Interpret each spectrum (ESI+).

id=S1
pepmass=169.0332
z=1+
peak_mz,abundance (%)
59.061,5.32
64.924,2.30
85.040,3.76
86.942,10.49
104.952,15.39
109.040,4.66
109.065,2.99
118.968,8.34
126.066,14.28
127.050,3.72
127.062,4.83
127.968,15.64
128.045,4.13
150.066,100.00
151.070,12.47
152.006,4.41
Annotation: Ion formula probably C3H6N4NaO3+. This spectrum alone may not be enough to confirm it. Much of the strong signal is not assigned to this ion. Observed at 12.4 min.

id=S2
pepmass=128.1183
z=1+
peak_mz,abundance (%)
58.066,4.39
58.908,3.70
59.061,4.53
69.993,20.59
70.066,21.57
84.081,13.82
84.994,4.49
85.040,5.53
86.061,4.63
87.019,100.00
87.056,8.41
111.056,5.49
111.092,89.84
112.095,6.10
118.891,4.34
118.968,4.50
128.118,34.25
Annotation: Ion formula probably C6H14N3+. A better scan would help confirm this. Estimated probability 0.86. Observed at 12.4 min.
Annotated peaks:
m/z 58.066 C3H8N+ (C3H6N2 lost)
m/z 59.061 C2H7N2+ (C4H7N lost)
m/z 70.066 C4H8N+ (C2H6N2 lost)
m/z 84.081 C5H10N+ (CH4N2 lost)
m/z 111.092 C6H11N2+ (NH3 lost)
m/z 128.118 precursor
Chance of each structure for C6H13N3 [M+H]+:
3-(3-aminopropylamino)propanenitrile, N#CCCNCCCN 6%
piperidine-1-carboximidamide, N=C(N)N1CCCCC1 3%
(2-methyl-1,4,5,6-tetrahydropyrimidin-6-yl)methanamine, CC1=NCCC(CN)N1 3%
something else 88%

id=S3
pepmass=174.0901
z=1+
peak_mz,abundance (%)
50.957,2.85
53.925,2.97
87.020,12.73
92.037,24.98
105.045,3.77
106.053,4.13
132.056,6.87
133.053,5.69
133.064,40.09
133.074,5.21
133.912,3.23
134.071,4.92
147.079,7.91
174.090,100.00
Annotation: Losses from the precursor: HCN to 147.079. Fragments with one fitting formula: 134.071 C7H8N3+, 132.056 C7H6N3+, 105.045 C6H5N2+. Observed at 12.5 min.

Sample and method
Mass spectrometer: Q Exactive
Run type: blank
Method: C18 RP UHPLC, Q Exactive, positive mode
Study: Lab Serum Samples 11122019
MassIVE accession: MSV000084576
